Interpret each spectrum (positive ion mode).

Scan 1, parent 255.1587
57.0706 35 C4H9+ (loss of C10H14O4)
69.0706 23 C5H9+ (loss of C9H14O4)
81.0704 25 C6H9+ (loss of C8H14O4)
83.0860 16 C6H11+ (loss of C8H12O4)
95.0859 22 C7H11+ (loss of C7H12O4)
98.9845 17
107.0857 21 C8H11+ (loss of C6H12O4)
109.1014 31 C8H13+ (loss of C6H10O4)
195.1379 100 C12H19O2+ (loss of C2H4O2)
239.1796 28
Annotation: Ion C14H23O4+, likely [M+H]+ of C14H22O4; structure open. Retention 7.9 min.

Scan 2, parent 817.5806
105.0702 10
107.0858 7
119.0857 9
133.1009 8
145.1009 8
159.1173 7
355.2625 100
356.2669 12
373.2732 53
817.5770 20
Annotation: The ion is C48H81O10+. Retention 7.9 min.

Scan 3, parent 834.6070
107.0859 8 C8H11+
119.0857 8 C9H11+
133.1014 7 C10H13+
145.1009 9 C11H13+
159.1164 9 C12H15+
355.2625 100
356.2664 7
373.2735 46 C24H37O3+
426.3211 49 C24H44NO5+
817.5815 33 C48H81O10+ (loss of NH3)
Annotation: Ion formula probably C48H84NO10+. Another ion of the same compound would help confirm this. Retention 7.9 min.

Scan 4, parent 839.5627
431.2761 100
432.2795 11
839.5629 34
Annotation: The ion is C48H80NaO10+. Retention 8.0 min.

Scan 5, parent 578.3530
67.0550 18 C5H7+
79.0547 20 C6H7+
81.0704 45 C6H9+
93.0703 17 C7H9+
105.0702 20 C8H9+
109.0648 19 C7H9O+
275.2002 54 C18H27O2+
349.2367 100
367.2474 68 C21H35O5+
381.2632 40 C22H37O5+ (loss of C6H15NO6)
Annotation: Ion C28H52NO11+, likely [M+NH4]+ of C28H48O11; structure open. This scan alone may not settle the call. Retention 8.2 min.

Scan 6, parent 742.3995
105.0703 9 C8H9+
133.1013 8 C10H13+
247.1689 14 C16H23O2+
265.1793 16
299.1487 14 C15H23O6+
321.2057 28 C19H29O4+
339.2161 8 C19H31O5+
545.3097 23
563.3210 100 C31H47O9+ (loss of C6H13NO5)
564.3249 15
Annotation: Ion formula probably C37H60NO14+. Retention 8.2 min.

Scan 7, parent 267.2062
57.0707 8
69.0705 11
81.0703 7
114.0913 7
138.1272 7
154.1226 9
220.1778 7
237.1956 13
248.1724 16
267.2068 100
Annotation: Losses from the precursor: CH2O to 237.1956. By mass alone: 154.1226 C9H16NO+, 114.0913 C6H12NO+, 81.0703 C6H9+, 69.0705 C5H9+. Retention 8.2 min.

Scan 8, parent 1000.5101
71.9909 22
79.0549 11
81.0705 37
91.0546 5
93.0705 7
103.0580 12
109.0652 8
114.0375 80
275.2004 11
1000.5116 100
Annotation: By mass alone: 109.0652 C7H9O+, 93.0705 C7H9+, 91.0546 C7H7+, 81.0705 C6H9+, 79.0549 C6H7+. Retention 8.3 min.

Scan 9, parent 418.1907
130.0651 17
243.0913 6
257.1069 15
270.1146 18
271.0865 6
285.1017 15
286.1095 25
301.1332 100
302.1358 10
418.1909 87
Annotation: By mass alone: 130.0651 C9H8N+. Retention 8.3 min.

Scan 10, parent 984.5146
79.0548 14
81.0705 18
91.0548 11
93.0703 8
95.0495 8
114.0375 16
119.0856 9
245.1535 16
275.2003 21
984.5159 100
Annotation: By mass alone: 119.0856 C9H11+, 95.0495 C6H7O+, 93.0703 C7H9+, 91.0548 C7H7+, 81.0705 C6H9+, 79.0548 C6H7+. Retention 8.4 min.

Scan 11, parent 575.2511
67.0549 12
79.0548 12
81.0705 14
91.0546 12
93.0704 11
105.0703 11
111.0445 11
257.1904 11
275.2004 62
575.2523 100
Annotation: By mass alone: 111.0445 C6H7O2+, 105.0703 C8H9+, 93.0704 C7H9+, 91.0546 C7H7+, 81.0705 C6H9+, 79.0548 C6H7+, 67.0549 C5H7+. Formula candidates: C27H43O11S+ 0.18; C34H36N2NaO5+ 0.10. Retention 8.4 min.

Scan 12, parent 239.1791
81.0703 8 C6H9+ (loss of C12H14)
89.0602 58
95.0860 13 C7H11+ (loss of C11H12)
99.0446 8
119.0861 12 C9H11+ (loss of C9H12)
133.0859 31
169.1012 16 C13H13+ (loss of C5H10)
183.1168 23 C14H15+ (loss of C4H8)
197.1328 16 C15H17+ (loss of C3H6)
239.1797 100 precursor
Annotation: Ion formula probably C18H23+. Retention 8.4 min.

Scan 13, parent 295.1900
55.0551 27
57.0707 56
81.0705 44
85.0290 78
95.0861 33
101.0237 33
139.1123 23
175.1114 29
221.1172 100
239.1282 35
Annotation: Losses from the precursor: C4H8 to 239.1282. By mass alone: 139.1123 C9H15O+, 101.0237 C4H5O3+, 95.0861 C7H11+, 85.0290 C4H5O2+, 81.0705 C6H9+. Retention 9.0 min.

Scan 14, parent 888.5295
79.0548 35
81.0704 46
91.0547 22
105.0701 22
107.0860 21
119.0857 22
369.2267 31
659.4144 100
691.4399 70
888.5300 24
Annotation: By mass alone: 119.0857 C9H11+, 107.0860 C8H11+, 105.0701 C8H9+, 91.0547 C7H7+, 81.0704 C6H9+, 79.0548 C6H7+. Retention 9.0 min.

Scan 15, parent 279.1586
57.0707 23 C4H9+
81.0705 6 C6H9+ (loss of C10H14O4)
93.0705 4 C7H9+ (loss of C9H14O4)
95.0860 4 C7H11+ (loss of C9H12O4)
97.0654 4 C6H9O+ (loss of C10H14O3)
135.0806 4 C9H11O+ (loss of C7H12O3)
149.0233 100 C8H5O3+ (loss of C8H18O)
150.0271 4
247.1693 10
Annotation: Ion C16H23O4+, likely [M+H]+ of C16H22O4; structure open. Class: Benzene and substituted derivatives. Retention 9.1 min.
Structure candidates for C16H22O4 [M+H]+, most likely first: Dibutyl phthalate, CCCCOC(=O)c1ccccc1C(=O)OCCCC (30%) | Diisobutyl phthalate, CC(C)COC(=O)c1ccccc1C(=O)OCC(C)C (8%) | other (62%)

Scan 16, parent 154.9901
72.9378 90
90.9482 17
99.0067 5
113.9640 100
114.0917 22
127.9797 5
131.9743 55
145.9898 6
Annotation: Reads as inorganic or metal-containing ion. Retention 9.1 min.

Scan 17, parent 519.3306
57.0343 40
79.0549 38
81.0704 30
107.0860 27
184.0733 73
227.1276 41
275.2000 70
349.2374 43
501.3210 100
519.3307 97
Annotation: Losses from the precursor: H2O to 501.3210. By mass alone: 107.0860 C8H11+, 81.0704 C6H9+, 79.0549 C6H7+. Retention 9.1 min.

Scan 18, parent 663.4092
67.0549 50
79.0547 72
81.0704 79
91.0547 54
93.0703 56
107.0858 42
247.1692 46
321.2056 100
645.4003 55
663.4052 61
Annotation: Losses from the precursor: H2O to 645.4003. Formula candidates: C30H64O13P+ 0.53; C35H60NaO10+ 0.18. Top candidate: [M+H]+ of C30H63O13P. Under C30H64O13P+: assigned ions: 645.4003 C30H62O12P+, 321.2056 C19H29O4+, 247.1692 C16H23O2+, 107.0858 C8H11+, 93.0703 C7H9+, 91.0547 C7H7+, 81.0704 C6H9+, 79.0547 C6H7+, 67.0549 C5H7+. Retention 9.1 min.

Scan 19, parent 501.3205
57.0341 6 C3H5O+
79.0548 11 C6H7+
91.0549 9 C7H7+
105.0700 6 C8H9+
106.0656 21
107.0857 12 C8H11+
133.1008 6 C10H13+
261.0476 5
349.2346 7
501.3227 100 precursor
Annotation: Ion formula probably C30H45O6+. Another ion of the same compound would help confirm this. Retention 9.2 min.

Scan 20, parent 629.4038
79.0548 28 C6H7+
81.0704 48 C6H9+
91.0547 24 C7H7+
93.0704 27 C7H9+
105.0702 24 C8H9+
245.1535 24 C16H21O2+
275.2001 34 C18H27O2+
611.3935 100 C37H55O7+ (loss of H2O)
612.3969 23
629.4039 73 precursor
Annotation: Ion C37H57O8+, likely [M+H]+ of C37H56O8; structure open. Retention 9.2 min.

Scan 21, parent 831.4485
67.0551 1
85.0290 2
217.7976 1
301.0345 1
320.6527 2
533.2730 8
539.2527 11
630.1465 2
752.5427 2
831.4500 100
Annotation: Ion formula probably C43H68NaO14+. Retention 9.2 min.

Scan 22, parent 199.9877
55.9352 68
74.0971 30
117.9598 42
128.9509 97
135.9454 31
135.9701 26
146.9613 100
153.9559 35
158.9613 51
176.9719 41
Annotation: Reads as inorganic or metal-containing ion. Retention 9.3 min.

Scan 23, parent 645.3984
79.0548 28 C6H7+
81.0704 28 C6H9+
91.0547 29 C7H7+
93.0703 25 C7H9+
105.0701 23 C8H9+
247.1688 26 C16H23O2+
321.2055 72
609.3777 27 C37H53O7+ (loss of 2 H2O)
627.3885 79 C37H55O8+ (loss of H2O)
645.3988 100 precursor
Annotation: Ion formula probably C37H57O9+. Retention 9.5 min.

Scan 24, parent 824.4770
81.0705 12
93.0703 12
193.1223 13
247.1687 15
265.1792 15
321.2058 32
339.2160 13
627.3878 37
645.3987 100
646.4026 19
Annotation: Ion formula probably C43H70NO14+. Retention 9.5 min.

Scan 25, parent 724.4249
79.0549 20 C6H7+
81.0705 12 C6H9+
91.0547 21 C7H7+
93.0703 18 C7H9+
105.0703 15 C8H9+
265.1795 13 C16H25O3+
321.2057 19 C19H29O4+
527.3370 43 C32H47O6+ (loss of C6H15NO6)
545.3468 100 C32H49O7+ (loss of C6H13NO5)
546.3506 14
Annotation: Ion formula probably C38H62NO12+. Retention 9.5 min.

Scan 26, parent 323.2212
55.0551 14 C4H7+
67.0550 14 C5H7+
81.0704 28 C6H9+
95.0495 15 C6H7O+
111.0443 22 C6H7O2+
113.0600 33 C6H9O2+
227.1275 13 C12H19O4+ (loss of C7H12)
273.1844 23
291.1950 100
323.2212 35 precursor
Annotation: The ion is C19H31O4+. Retention 9.5 min.

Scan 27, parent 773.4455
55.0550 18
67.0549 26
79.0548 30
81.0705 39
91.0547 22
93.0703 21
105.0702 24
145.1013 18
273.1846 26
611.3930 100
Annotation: By mass alone: 145.1013 C11H13+, 105.0702 C8H9+, 93.0703 C7H9+, 91.0547 C7H7+, 81.0705 C6H9+, 79.0548 C6H7+, 67.0549 C5H7+. Retention 9.7 min.

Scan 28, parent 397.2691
193.1333 6 C11H17N2O+
223.1439 9 C12H19N2O2+ (loss of C9H18O3)
295.2014 100 C16H27N2O3+ (loss of C5H10O2)
296.2047 11
325.2120 17 C17H29N2O4+ (loss of C4H8O)
397.2691 51 precursor
Annotation: Ion C21H37N2O5+, likely [M+H]+ of C21H36N2O5; structure open. Retention 9.7 min.

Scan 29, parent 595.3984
79.0548 11 C6H7+
81.0705 15 C6H9+
91.0544 11 C7H7+
93.0703 8 C7H9+
105.0704 11 C8H9+
119.0858 8 C9H11+
131.0856 9 C10H11+
145.1013 9 C11H13+
275.2002 19 C18H27O2+
595.3989 100 precursor
Annotation: Ion formula probably C37H55O6+. This scan alone may not settle the call. Retention 9.7 min.

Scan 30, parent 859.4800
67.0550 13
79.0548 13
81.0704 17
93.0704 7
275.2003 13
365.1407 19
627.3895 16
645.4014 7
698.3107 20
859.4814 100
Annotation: By mass alone: 93.0704 C7H9+, 81.0704 C6H9+, 79.0548 C6H7+. Retention 9.8 min.

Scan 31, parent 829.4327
67.0550 4 C5H7+
79.0548 9 C6H7+
81.0705 11 C6H9+
91.0546 7 C7H7+
93.0704 10 C7H9+
107.0859 5 C8H11+
131.0860 4 C10H11+
533.2769 4 C29H41O9+
537.2310 4 C25H38NaO11+
829.4329 100 precursor
Annotation: Ion C43H66NaO14+, likely [M+Na]+ of C43H66O14; structure open. Another ion of the same compound would help confirm this. Retention 9.8 min.

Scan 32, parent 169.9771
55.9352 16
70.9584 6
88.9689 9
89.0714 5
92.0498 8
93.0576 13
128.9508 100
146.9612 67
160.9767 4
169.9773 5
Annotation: Reads as inorganic or metal-containing ion. Retention 9.9 min.

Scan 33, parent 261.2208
67.0548 13 C5H7+ (loss of C13H22O)
79.0548 17 C6H7+ (loss of C12H22O)
81.0705 17 C6H9+ (loss of C12H20O)
93.0706 18 C7H9+ (loss of C11H20O)
107.0859 14 C8H11+ (loss of C10H18O)
121.1014 16 C9H13+ (loss of C9H16O)
135.1171 17 C10H15+ (loss of C8H14O)
149.1325 15 C11H17+ (loss of C7H12O)
243.2101 28
261.2209 100 precursor
Annotation: The ion is C18H29O+. Class: Fatty Acyls. Retention 9.9 min.

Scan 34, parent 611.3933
79.0547 20 C6H7+
81.0704 31 C6H9+
91.0547 18 C7H7+
105.0703 20 C8H9+
109.0651 27 C7H9O+
119.0858 15 C9H11+
161.0956 21 C11H13O+
245.1533 85 C16H21O2+
593.3827 42
611.3936 100 precursor
Annotation: Ion formula probably C37H55O7+. Retention 10.0 min.

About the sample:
Run type: pooled QC
Dataset: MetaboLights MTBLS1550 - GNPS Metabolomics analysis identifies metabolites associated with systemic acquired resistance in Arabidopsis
Keywords: GNPS Metabolomics MetaboLights
